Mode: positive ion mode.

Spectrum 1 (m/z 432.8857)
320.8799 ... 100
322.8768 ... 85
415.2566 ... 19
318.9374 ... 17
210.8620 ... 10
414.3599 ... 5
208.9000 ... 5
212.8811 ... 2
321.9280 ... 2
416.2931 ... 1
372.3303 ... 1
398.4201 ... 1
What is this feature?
Likely inorganic or metal-containing ion. This scan alone may not settle the call. Eluted at 4524 s.

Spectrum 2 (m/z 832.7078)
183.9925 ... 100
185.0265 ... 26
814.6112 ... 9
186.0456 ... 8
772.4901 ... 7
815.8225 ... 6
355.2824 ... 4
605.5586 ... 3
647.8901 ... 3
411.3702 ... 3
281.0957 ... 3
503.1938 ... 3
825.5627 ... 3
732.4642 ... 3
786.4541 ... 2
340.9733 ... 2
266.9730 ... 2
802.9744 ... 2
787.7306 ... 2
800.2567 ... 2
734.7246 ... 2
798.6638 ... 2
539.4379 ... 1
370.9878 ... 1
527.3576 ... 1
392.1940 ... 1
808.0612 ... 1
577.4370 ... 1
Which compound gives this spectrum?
Ion formula probably C48H97NO7P+. The selected precursor is its M+2 isotope peak. Eluted at 4514 s.

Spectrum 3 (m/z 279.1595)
149.0233 ... 100 (C8H5O3+ loss of C8H18O)
201.0464 ... 97
219.0568 ... 51
95.0857 ... 36 (C7H11+ loss of C9H12O4)
109.1016 ... 28 (C8H13+ loss of C8H10O4)
121.1011 ... 26 (C9H13+ loss of C7H10O4)
261.1606 ... 24
261.2000 ... 22
107.0858 ... 19 (C8H11+ loss of C8H12O4)
123.0805 ... 18 (C8H11O+ loss of C8H12O3)
135.1172 ... 16 (C10H15+ loss of C6H8O4)
123.1166 ... 16 (C9H15+ loss of C7H8O4)
137.0961 ... 14 (C9H13O+ loss of C7H10O3)
207.9733 ... 12
222.9772 ... 12
123.0921 ... 12
149.1315 ... 11
93.0704 ... 11 (C7H9+ loss of C9H14O4)
134.9780 ... 11
149.0970 ... 10 (C10H13O+ loss of C6H10O3)
97.0645 ... 10 (C6H9O+ loss of C10H14O3)
116.9676 ... 10
159.1164 ... 10 (C12H15+ loss of C4H8O4)
130.0871 ... 10
173.1331 ... 10 (C13H17+ loss of C3H6O4)
259.9993 ... 9
202.0482 ... 9
151.1122 ... 9 (C10H15O+ loss of C6H8O3)
Identity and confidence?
Likely formula C16H22O4 ([M+H]+, ion C16H23O4+). Class: Benzene and substituted derivatives. Eluted at 4528 s.

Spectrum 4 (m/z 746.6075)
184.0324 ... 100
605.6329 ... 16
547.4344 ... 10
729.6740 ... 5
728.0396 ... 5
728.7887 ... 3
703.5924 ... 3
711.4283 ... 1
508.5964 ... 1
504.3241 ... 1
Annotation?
Ion formula probably C42H85NO7P+. This scan alone may not settle the call. Eluted at 4534 s.

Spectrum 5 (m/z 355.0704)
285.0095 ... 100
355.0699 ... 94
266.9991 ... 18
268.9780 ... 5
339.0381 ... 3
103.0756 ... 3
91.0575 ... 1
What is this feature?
Likely siloxane background ion. Eluted at 4549 s.

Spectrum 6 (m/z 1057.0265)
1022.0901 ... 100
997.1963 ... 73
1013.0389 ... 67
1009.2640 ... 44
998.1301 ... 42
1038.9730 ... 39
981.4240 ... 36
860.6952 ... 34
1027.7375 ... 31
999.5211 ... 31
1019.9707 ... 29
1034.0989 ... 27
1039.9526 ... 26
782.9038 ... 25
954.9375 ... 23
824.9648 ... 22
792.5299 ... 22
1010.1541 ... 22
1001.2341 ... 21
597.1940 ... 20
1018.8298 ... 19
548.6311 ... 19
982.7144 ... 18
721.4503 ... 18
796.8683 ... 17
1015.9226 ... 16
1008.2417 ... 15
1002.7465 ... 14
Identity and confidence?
Ion formula probably C69H134NO5+. This scan alone may not settle the call. Eluted at 4515 s.

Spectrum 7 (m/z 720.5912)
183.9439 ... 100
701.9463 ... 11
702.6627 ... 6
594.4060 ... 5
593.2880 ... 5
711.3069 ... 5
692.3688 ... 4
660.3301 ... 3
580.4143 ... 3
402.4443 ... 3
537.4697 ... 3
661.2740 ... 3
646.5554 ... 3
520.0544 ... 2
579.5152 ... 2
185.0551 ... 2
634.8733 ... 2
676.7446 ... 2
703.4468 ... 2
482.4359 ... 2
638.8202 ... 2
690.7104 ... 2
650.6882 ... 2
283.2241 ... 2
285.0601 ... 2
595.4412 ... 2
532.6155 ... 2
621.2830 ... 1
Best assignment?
Ion formula probably C40H83NO7P+. Eluted at 4544 s.

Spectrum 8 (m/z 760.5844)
183.9637 ... 100 (C2H3NO7P+)
742.6278 ... 7
547.3069 ... 6
743.6766 ... 5
619.6021 ... 5 (C41H79O3+ loss of CH4NO5P)
505.2182 ... 4
281.0591 ... 4
504.2399 ... 3
702.5172 ... 3
431.1430 ... 3
282.9538 ... 2
429.1440 ... 2
725.6989 ... 2
503.2019 ... 2
184.8143 ... 2
430.1780 ... 1
700.5195 ... 1
282.0104 ... 1
392.2847 ... 1
Identity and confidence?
A weak lead: PC 34:1, C42H82NO8P, [M+H]+. Eluted at 4535 s.

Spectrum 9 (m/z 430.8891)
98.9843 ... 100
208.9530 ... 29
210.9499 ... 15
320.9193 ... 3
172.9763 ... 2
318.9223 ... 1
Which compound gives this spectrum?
Likely inorganic or metal-containing ion. Eluted at 4511 s.

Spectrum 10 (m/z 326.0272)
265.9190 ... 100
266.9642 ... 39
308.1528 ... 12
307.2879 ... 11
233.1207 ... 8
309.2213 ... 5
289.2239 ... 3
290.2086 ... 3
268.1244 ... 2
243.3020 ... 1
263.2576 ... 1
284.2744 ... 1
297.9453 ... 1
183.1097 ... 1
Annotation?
Likely inorganic or metal-containing ion. This scan alone may not settle the call. Eluted at 4520 s.

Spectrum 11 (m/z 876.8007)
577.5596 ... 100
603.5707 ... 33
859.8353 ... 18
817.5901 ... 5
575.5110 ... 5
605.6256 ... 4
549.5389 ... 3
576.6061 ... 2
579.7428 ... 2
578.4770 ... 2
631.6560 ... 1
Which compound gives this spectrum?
Ion formula probably C55H106NO6+. Eluted at 4545 s.

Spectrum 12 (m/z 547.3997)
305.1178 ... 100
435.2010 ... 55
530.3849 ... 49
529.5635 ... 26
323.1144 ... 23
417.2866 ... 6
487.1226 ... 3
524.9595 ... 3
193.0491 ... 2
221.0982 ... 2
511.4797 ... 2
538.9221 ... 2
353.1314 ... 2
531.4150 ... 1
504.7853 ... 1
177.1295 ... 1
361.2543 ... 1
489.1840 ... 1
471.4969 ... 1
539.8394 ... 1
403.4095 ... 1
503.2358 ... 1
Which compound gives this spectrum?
The ion is C33H55O6+. This scan alone may not settle the call. Some main peaks are unassigned, so the spectrum may be mixed. Eluted at 4520 s.

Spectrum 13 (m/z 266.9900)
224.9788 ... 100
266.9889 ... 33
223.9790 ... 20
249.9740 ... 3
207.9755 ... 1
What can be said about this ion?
Likely inorganic or metal-containing ion. Eluted at 4518 s.

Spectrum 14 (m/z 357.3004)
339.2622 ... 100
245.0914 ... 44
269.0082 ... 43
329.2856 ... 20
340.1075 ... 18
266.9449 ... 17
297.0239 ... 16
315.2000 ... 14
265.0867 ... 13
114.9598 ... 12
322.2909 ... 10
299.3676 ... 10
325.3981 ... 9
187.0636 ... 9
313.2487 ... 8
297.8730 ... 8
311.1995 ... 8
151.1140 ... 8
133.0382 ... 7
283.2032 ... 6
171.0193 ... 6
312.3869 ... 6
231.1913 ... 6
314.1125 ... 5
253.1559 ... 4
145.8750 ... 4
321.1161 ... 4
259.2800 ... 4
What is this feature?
Ion formula probably C21H41O4+. This scan alone may not settle the call. Some main peaks are unassigned, so the spectrum may be mixed. Eluted at 4522 s.

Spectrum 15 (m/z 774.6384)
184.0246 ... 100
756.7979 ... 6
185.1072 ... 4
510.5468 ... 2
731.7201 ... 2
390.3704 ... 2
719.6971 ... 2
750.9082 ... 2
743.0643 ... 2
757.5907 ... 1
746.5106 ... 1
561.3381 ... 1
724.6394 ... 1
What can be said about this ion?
Ion formula probably C44H89NO7P+. This scan alone may not settle the call. Eluted at 4540 s.

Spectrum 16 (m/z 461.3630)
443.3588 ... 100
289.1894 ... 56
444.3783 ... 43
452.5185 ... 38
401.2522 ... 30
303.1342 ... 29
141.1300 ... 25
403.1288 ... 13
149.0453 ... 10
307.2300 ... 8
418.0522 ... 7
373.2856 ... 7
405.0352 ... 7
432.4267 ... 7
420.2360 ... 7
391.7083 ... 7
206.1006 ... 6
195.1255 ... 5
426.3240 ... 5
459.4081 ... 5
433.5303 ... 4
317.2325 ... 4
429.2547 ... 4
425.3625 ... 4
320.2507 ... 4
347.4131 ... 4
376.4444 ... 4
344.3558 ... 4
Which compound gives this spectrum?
The ion is C29H49O4+. This scan alone may not settle the call. Eluted at 4526 s.

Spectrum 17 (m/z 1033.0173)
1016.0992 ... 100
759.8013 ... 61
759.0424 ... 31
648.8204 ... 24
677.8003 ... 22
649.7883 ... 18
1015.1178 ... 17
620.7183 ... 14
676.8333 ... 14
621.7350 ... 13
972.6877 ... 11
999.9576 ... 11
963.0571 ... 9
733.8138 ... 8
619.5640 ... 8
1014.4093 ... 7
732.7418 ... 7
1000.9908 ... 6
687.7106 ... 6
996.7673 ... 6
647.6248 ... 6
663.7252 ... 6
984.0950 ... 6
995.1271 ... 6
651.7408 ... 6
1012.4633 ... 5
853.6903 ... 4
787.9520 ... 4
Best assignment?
Ion formula probably C67H132NO5+. The selected precursor is its M+2 isotope peak. Eluted at 4517 s.

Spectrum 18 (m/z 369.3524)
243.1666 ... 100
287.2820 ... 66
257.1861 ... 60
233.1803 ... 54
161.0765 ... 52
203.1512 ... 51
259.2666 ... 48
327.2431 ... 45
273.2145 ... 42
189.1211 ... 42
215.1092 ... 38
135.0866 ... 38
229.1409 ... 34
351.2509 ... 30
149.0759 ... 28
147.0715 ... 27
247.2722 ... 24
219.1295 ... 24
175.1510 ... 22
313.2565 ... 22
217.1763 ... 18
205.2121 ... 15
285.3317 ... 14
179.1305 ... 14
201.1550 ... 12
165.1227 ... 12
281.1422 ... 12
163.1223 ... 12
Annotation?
The ion is C27H45+. This scan alone may not settle the call. Some main peaks are unassigned, so the spectrum may be mixed. Eluted at 4511 s.

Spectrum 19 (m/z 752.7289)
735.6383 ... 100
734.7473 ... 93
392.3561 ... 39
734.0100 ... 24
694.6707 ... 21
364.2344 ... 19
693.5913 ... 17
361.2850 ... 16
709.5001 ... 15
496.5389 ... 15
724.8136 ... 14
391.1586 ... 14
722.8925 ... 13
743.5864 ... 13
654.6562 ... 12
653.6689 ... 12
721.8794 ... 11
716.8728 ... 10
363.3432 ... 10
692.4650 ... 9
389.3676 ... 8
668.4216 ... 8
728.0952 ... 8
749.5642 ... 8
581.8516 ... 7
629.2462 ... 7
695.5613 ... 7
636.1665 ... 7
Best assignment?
Ion formula probably C51H94NO2+. Eluted at 4509 s.

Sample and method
Organism or sample type: Homo sapiens
MS platform: LTQ Orbitrap Velos
Preparation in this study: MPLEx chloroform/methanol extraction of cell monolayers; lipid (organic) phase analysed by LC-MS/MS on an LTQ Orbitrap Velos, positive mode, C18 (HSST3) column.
Sample: method: lipidomics LC-MS/MS, positive mode, C18 column, LTQ Orbitrap Velos; material: cultured lung cells, lipid extract; strain: Calu-3; extract: MPLEx chloroform/methanol, organic phase (lipids); time: 36 h; treatment: mock infection
Dataset: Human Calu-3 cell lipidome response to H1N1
